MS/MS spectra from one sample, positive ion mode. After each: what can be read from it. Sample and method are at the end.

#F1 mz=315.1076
- 69.0343 (13) (C4H5O+),
- 91.0549 (10) (C7H7+),
- 97.0290 (65) (C5H5O2+),
- 111.0444 (24) (C6H7O2+),
- 121.0288 (37) (C7H5O2+),
- 135.0443 (18) (C8H7O2+),
- 139.0390 (29) (C7H7O3+),
- 149.0235 (100) (C8H5O3+),
- 163.0390 (23) (C9H7O3+),
- 167.0338 (20) (C8H7O4+),
- 177.0549 (12) (C10H9O3+),
- 181.0498 (22) (C9H9O4+),
- 191.0340 (94),
- 205.0499 (22) (C11H9O4+),
- 209.0446 (33) (C10H9O5+),
- 223.0594 (30),
- 241.0706 (53) (C11H13O6+ loss of C3H6O2),
- 283.0969 (20)
Annotation: Ion C14H19O8+, likely [M+H]+ of C14H18O8; structure open. CE 27.5.

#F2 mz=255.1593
- 55.0551 (25) (C4H7+),
- 57.0344 (44) (C3H5O+),
- 67.0551 (81) (C5H7+),
- 69.0707 (27) (C5H9+),
- 79.0549 (71) (C6H7+),
- 81.0706 (39) (C6H9+),
- 83.0498 (23) (C5H7O+),
- 91.0549 (31) (C7H7+),
- 93.0705 (80) (C7H9+),
- 95.0862 (16) (C7H11+),
- 97.0654 (26) (C6H9O+),
- 107.0860 (52) (C8H11+),
- 121.1015 (15) (C9H13+),
- 135.1170 (100) (C10H15+),
- 145.1014 (18) (C11H13+),
- 163.1117 (16) (C11H15O+ loss of C3H8O3),
- 181.1223 (17) (C11H17O2+ loss of C3H6O2),
- 255.1585 (85) (C14H23O4+ precursor)
Annotation: Ion C14H23O4+, likely [M+H]+ of C14H22O4; structure open. CE 27.5.

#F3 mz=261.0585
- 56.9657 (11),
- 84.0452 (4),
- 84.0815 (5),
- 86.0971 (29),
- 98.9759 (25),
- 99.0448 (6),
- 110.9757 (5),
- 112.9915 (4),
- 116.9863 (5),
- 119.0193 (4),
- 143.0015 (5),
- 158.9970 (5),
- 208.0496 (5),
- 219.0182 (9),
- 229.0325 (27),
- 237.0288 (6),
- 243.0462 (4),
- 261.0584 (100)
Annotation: Precursor loses CH4O to 229.0325. Fragments with one fitting formula: 99.0448 C5H7O2+. CE 27.5.

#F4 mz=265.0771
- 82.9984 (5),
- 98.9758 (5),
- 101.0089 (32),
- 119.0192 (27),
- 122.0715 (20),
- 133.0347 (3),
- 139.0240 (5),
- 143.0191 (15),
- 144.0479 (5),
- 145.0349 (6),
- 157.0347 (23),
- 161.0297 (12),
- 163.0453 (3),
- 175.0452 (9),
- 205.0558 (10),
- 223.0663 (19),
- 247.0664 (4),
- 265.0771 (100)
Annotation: Precursor loses H2O to 247.0664, C2H2O to 223.0663, C2H4O2 to 205.0558, C6H10O4 to 119.0192. Fragments with one fitting formula: 122.0715 C6H8N3+. CE 27.5.

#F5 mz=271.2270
- 55.0552 (56) (C4H7+),
- 67.0551 (44) (C5H7+),
- 69.0707 (100) (C5H9+),
- 79.0550 (19) (C6H7+),
- 81.0706 (65) (C6H9+),
- 83.0863 (62) (C6H11+),
- 91.0548 (21) (C7H7+),
- 93.0705 (28) (C7H9+),
- 95.0862 (62) (C7H11+),
- 97.1018 (65) (C7H13+),
- 109.1017 (34) (C8H13+),
- 111.1174 (24) (C8H15+),
- 119.0860 (21) (C9H11+),
- 121.1015 (27) (C9H13+),
- 133.1014 (20) (C10H13+),
- 135.1171 (24) (C10H15+),
- 217.1953 (42) (C16H25+ loss of 3 H2O),
- 235.2061 (29) (C16H27O+ loss of 2 H2O)
Annotation: The ion is C16H31O3+. Class: Fatty Acyls. CE 27.5.

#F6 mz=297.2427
- 55.0551 (16) (C4H7+),
- 67.0551 (71) (C5H7+),
- 69.0707 (21) (C5H9+),
- 71.0500 (23) (C4H7O+),
- 79.0550 (17) (C6H7+),
- 81.0706 (100) (C6H9+),
- 83.0863 (16) (C6H11+),
- 85.0655 (19) (C5H9O+),
- 93.0706 (20) (C7H9+),
- 95.0862 (90) (C7H11+),
- 107.0861 (15) (C8H11+),
- 109.1016 (42) (C8H13+),
- 121.1015 (19) (C9H13+),
- 123.1171 (23) (C9H15+),
- 135.1170 (12) (C10H15+),
- 147.1171 (12) (C11H15+),
- 279.2321 (20) (C18H31O2+ loss of H2O),
- 297.2431 (20) (C18H33O3+ precursor)
Annotation: A weak lead: FA 18:1;O2, C18H34O4, [M+H-H2O]+. CE 27.5.

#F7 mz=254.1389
- 56.9656 (1),
- 91.0547 (2),
- 98.9758 (1),
- 98.9847 (2),
- 118.0654 (5) (C8H8N+),
- 134.0966 (1),
- 146.0601 (21),
- 178.0864 (30) (C10H12NO2+ loss of C3H8O2),
- 190.0866 (4) (C11H12NO2+ loss of C2H8O2),
- 208.0971 (1),
- 210.1138 (1),
- 222.1126 (45) (C12H16NO3+ loss of CH4O),
- 224.0921 (3) (C11H14NO4+ loss of C2H6),
- 224.1283 (1),
- 254.1388 (100) (C13H20NO4+ precursor)
Annotation: Tentative composition C13H20NO4+. CE 27.5.

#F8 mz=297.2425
- 55.0551 (23) (C4H7+),
- 67.0551 (83) (C5H7+),
- 69.0707 (33) (C5H9+),
- 79.0549 (26) (C6H7+),
- 81.0706 (100) (C6H9+),
- 83.0861 (19) (C6H11+),
- 91.0548 (16) (C7H7+),
- 93.0705 (36) (C7H9+),
- 95.0861 (91) (C7H11+),
- 105.0703 (15) (C8H9+),
- 107.0860 (27) (C8H11+),
- 109.1016 (40) (C8H13+),
- 121.1015 (28) (C9H13+),
- 123.1170 (15) (C9H15+),
- 135.1170 (16) (C10H15+),
- 277.1380 (35),
- 279.2318 (27) (C18H31O2+ loss of H2O),
- 297.2425 (96) (C18H33O3+ precursor)
Annotation: A weak lead: FA 18:1;O2, C18H34O4, [M+H-H2O]+. CE 27.5.

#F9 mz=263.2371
- 67.0551 (80) (C5H7+),
- 69.0707 (17) (C5H9+),
- 79.0550 (21) (C6H7+),
- 81.0706 (100) (C6H9+),
- 83.0862 (15) (C6H11+),
- 91.0549 (19) (C7H7+),
- 93.0705 (25) (C7H9+),
- 95.0861 (81) (C7H11+),
- 107.0862 (17) (C8H11+),
- 109.1016 (44) (C8H13+),
- 119.0859 (16) (C9H11+),
- 121.1014 (17) (C9H13+),
- 123.1170 (23) (C9H15+),
- 133.1014 (18) (C10H13+),
- 147.1172 (15) (C11H15+),
- 165.1639 (14) (C12H21+ loss of C6H10O),
- 245.2263 (39) (C18H29+ loss of H2O),
- 263.2371 (83) (C18H31O+ precursor)
Annotation: The ion is C18H31O+. Class: Fatty Acyls. CE 27.5.

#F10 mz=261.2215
- 55.0551 (11) (C4H7+),
- 83.0863 (21) (C6H11+),
- 93.0705 (25) (C7H9+),
- 95.0862 (17) (C7H11+),
- 105.0703 (10) (C8H9+),
- 107.0861 (53) (C8H11+),
- 109.1016 (34) (C8H13+),
- 119.0858 (22) (C9H11+),
- 121.1015 (58) (C9H13+),
- 123.1171 (11) (C9H15+),
- 133.1015 (14) (C10H13+),
- 135.1170 (38) (C10H15+),
- 147.1172 (14) (C11H15+),
- 159.1172 (13) (C12H15+),
- 173.1327 (26) (C13H17+ loss of C5H12O),
- 187.1482 (21) (C14H19+ loss of C4H10O),
- 243.2111 (100) (C18H27+ loss of H2O),
- 261.2216 (74) (C18H29O+ precursor)
Annotation: A weak lead: FA 18:3, C18H30O2, [M+H-H2O]+. CE 27.5.

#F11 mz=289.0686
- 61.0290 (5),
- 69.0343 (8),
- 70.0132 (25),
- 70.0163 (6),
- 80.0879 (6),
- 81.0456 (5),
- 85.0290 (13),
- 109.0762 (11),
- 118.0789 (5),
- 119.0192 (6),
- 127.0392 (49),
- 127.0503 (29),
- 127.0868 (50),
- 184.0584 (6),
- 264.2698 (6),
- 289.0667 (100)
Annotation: Fragments with one fitting formula: 127.0868 C6H11N2O+, 127.0503 C5H7N2O2+, 127.0392 C6H7O3+, 109.0762 C6H9N2+, 85.0290 C4H5O2+, 61.0290 C2H5O2+. CE 27.5.

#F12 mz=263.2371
- 55.0551 (13) (C4H7+),
- 67.0551 (84) (C5H7+),
- 69.0707 (15) (C5H9+),
- 79.0550 (21) (C6H7+),
- 81.0706 (100) (C6H9+),
- 83.0862 (14) (C6H11+),
- 91.0548 (17) (C7H7+),
- 93.0704 (25) (C7H9+),
- 95.0861 (86) (C7H11+),
- 104.9928 (14),
- 107.0860 (13) (C8H11+),
- 109.1016 (43) (C8H13+),
- 121.1015 (17) (C9H13+),
- 123.1171 (20) (C9H15+),
- 133.1013 (17) (C10H13+),
- 147.1169 (12) (C11H15+),
- 245.2266 (37) (C18H29+ loss of H2O),
- 263.2371 (86) (C18H31O+ precursor)
Annotation: The ion is C18H31O+. Class: Fatty Acyls. CE 27.5.

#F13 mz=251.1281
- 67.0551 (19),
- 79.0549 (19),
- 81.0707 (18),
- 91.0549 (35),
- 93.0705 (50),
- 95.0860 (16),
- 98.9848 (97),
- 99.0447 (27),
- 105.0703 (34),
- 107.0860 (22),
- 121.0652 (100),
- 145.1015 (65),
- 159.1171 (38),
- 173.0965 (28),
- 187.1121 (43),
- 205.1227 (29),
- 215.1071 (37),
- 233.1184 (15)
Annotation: Precursor loses 2 H2O to 215.1071, CH2O2 to 205.1227, CH2O2 + H2O to 187.1121, C6H10O4 to 105.0703. Fragments with one fitting formula: 159.1171 C12H15+, 145.1015 C11H13+, 121.0652 C8H9O+, 107.0860 C8H11+, 105.0703 C8H9+, 99.0447 C5H7O2+, 95.0860 C7H11+, 93.0705 C7H9+, 91.0549 C7H7+, 79.0549 C6H7+. Often a marker: 91.0549 (benzyl or tropylium); isomers are possible. CE 27.5.

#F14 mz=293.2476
- 55.0551 (13) (C4H7+),
- 67.0551 (94) (C5H7+),
- 69.0707 (10) (C5H9+),
- 79.0549 (19) (C6H7+),
- 81.0706 (100) (C6H9+),
- 91.0548 (11) (C7H7+),
- 93.0705 (21) (C7H9+),
- 95.0861 (88) (C7H11+),
- 105.0703 (12) (C8H9+),
- 107.0860 (16) (C8H11+),
- 109.1016 (37) (C8H13+),
- 119.0859 (11) (C9H11+),
- 121.1015 (14) (C9H13+),
- 123.1171 (20) (C9H15+),
- 131.0858 (10) (C10H11+),
- 137.1326 (11) (C10H17+),
- 275.2007 (36),
- 293.2485 (20) (C19H33O2+ precursor)
Annotation: A weak lead: FA 18:3 methyl ester, C19H32O2, [M+H]+. CE 27.5.

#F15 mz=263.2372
- 55.0552 (15) (C4H7+),
- 57.0708 (11) (C4H9+),
- 67.0551 (83) (C5H7+),
- 69.0708 (16) (C5H9+),
- 79.0550 (20) (C6H7+),
- 81.0706 (100) (C6H9+),
- 83.0863 (15) (C6H11+),
- 91.0548 (17) (C7H7+),
- 93.0706 (24) (C7H9+),
- 95.0861 (87) (C7H11+),
- 105.0704 (12) (C8H9+),
- 107.0860 (12) (C8H11+),
- 109.1016 (42) (C8H13+),
- 121.1015 (18) (C9H13+),
- 123.1172 (19) (C9H15+),
- 133.1015 (14) (C10H13+),
- 245.2267 (33) (C18H29+ loss of H2O),
- 263.2372 (72) (C18H31O+ precursor)
Annotation: The ion is C18H31O+. Class: Fatty Acyls. CE 27.5.

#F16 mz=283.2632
- 55.0551 (14) (C4H7+),
- 67.0551 (47) (C5H7+),
- 69.0707 (20) (C5H9+),
- 71.0499 (13) (C4H7O+),
- 79.0549 (12) (C6H7+),
- 81.0706 (53) (C6H9+),
- 83.0862 (11) (C6H11+),
- 93.0706 (16) (C7H9+),
- 95.0861 (100) (C7H11+),
- 107.0860 (10) (C8H11+),
- 109.1016 (26) (C8H13+),
- 113.0965 (30) (C7H13O+),
- 121.0287 (44),
- 121.1014 (12) (C9H13+),
- 123.1170 (10) (C9H15+),
- 135.1167 (7) (C10H15+),
- 149.0233 (10),
- 265.2527 (7) (C18H33O+ loss of H2O)
Annotation: Ion C18H35O2+, likely [M+H]+ of C18H34O2; structure open. CE 27.5.

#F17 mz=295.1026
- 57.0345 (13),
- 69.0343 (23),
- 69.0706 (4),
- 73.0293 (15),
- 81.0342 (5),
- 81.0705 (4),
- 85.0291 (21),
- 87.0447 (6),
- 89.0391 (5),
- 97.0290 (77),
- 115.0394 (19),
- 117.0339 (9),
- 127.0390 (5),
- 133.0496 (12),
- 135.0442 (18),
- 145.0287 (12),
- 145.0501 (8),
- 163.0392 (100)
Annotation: Precursor loses C6H10O5 to 133.0496, C6H12O6 to 115.0394. Fragments with one fitting formula: 145.0501 C6H9O4+, 127.0390 C6H7O3+, 115.0394 C5H7O3+, 97.0290 C5H5O2+, 89.0391 C7H5+, 87.0447 C4H7O2+, 85.0291 C4H5O2+. CE 27.5.

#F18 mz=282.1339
- 87.0447 (38) (C4H7O2+),
- 91.0548 (2),
- 97.0290 (2) (C5H5O2+),
- 98.0324 (1),
- 98.9759 (1),
- 118.0656 (3) (C8H8N+),
- 121.0652 (2),
- 134.0968 (2),
- 136.0618 (8),
- 137.0599 (1),
- 146.0601 (12) (C9H8NO+),
- 150.0776 (5),
- 164.0707 (7) (C9H10NO2+),
- 178.0865 (31) (C10H12NO2+),
- 196.0972 (43) (C10H14NO3+ loss of C4H6O2),
- 246.0842 (2),
- 264.0960 (3),
- 282.1339 (100) (C14H20NO5+ precursor)
Annotation: Ion C14H20NO5+, likely [M+H]+ of C14H19NO5; structure open. CE 27.5.
Chance of each structure for C14H19NO5 [M+H]+: Sanfetrinem, COC1CCCC2C1=C(C(=O)O)N1C(=O)C(C(C)O)C21: 52% | COC1CCC2C(=C(C(=O)O)N3C(=O)C(C(C)O)C23)C1: 8% | other: 40%

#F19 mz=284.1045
- 121.0651 (2),
- 153.0698 (2),
- 181.0648 (7) (C13H9O+),
- 197.0598 (7) (C13H9O2+ loss of C2H5N3O),
- 198.0677 (10) (C13H10O2+•),
- 210.0677 (9),
- 211.0749 (2),
- 213.0911 (4) (C14H13O2+ loss of CHN3O),
- 225.0539 (2),
- 226.0626 (19) (C12H8N3O2+ loss of C3H6O),
- 227.0710 (2),
- 240.0783 (4),
- 241.0860 (69),
- 269.0810 (47) (C14H11N3O3+•),
- 284.1043 (100) (C15H14N3O3+ precursor)
Annotation: Ion C15H14N3O3+, likely [M+H]+ of C15H13N3O3; structure open. CE 27.5.

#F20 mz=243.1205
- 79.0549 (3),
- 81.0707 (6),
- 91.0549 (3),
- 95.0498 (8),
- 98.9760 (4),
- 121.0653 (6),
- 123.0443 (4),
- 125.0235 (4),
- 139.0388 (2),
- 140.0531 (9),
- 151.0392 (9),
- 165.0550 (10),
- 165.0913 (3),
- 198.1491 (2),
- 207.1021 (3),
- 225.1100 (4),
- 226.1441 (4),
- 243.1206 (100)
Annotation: Precursor loses H2O to 225.1100. Fragments with one fitting formula: 91.0549 C7H7+, 79.0549 C6H7+. Often a marker: 91.0549 (benzyl or tropylium); isomers are possible. CE 27.5.

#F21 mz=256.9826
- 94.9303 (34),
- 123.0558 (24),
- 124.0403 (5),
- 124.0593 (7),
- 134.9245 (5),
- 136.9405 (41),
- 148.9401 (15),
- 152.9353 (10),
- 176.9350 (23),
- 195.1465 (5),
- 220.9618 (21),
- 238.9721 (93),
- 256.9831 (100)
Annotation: Precursor loses H2O to 238.9721, 2 H2O to 220.9618, C6H10O5 to 94.9303. CE 27.5.

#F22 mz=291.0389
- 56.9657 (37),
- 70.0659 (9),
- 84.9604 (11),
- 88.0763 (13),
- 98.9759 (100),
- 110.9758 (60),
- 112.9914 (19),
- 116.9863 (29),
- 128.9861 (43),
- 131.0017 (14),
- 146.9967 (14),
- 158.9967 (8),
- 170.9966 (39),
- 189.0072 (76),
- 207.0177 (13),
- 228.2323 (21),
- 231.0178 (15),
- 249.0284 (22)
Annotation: Likely calcium adduct ion: CaC9H15O8+. CE 27.5.

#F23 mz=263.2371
- 55.0551 (17) (C4H7+),
- 67.0551 (80) (C5H7+),
- 69.0707 (19) (C5H9+),
- 79.0549 (23) (C6H7+),
- 81.0706 (100) (C6H9+),
- 83.0861 (17) (C6H11+),
- 91.0548 (16) (C7H7+),
- 93.0705 (25) (C7H9+),
- 95.0861 (91) (C7H11+),
- 104.9928 (24),
- 107.0859 (17) (C8H11+),
- 109.1015 (47) (C8H13+),
- 119.0858 (14) (C9H11+),
- 121.1014 (21) (C9H13+),
- 123.1170 (20) (C9H15+),
- 133.1010 (15) (C10H13+),
- 245.2266 (43) (C18H29+ loss of H2O),
- 263.2384 (82) (C18H31O+ precursor)
Annotation: The ion is C18H31O+. Class: Fatty Acyls. CE 27.5.

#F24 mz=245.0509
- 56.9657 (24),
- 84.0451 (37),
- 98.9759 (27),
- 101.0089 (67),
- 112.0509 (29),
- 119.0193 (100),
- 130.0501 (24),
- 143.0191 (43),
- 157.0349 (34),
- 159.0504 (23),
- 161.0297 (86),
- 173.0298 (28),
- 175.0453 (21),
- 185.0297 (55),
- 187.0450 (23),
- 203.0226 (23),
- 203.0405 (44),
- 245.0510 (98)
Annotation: Precursor loses C2H2O to 203.0405, C2H4O2 to 185.0297, C3H2O3 to 159.0504. Fragments with one fitting formula: 112.0509 C4H6N3O+. CE 27.5.

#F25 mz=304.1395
- 56.9656 (3),
- 70.0660 (4),
- 74.0608 (6) (C3H8NO+),
- 79.0549 (3),
- 85.0291 (5) (C4H5O2+),
- 86.0971 (43) (C5H12N+),
- 96.0813 (9) (C6H10N+),
- 97.0290 (3),
- 98.9758 (5),
- 124.0760 (80) (C7H10NO+),
- 137.0596 (3),
- 142.0864 (100) (C7H12NO2+),
- 157.1337 (19),
- 165.0550 (4),
- 185.1286 (8),
- 187.1443 (9),
- 215.1389 (5),
- 286.1764 (4)
Annotation: Ion C13H22NO7+, likely [M+H]+ of C13H21NO7; structure open. CE 27.5.

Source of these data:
Study organism: Osmanthus fragrans
Instrument: Q Exactive
Project: Reference metabolome of Osmanthus fragrans, several tissues, redundant spectra removed
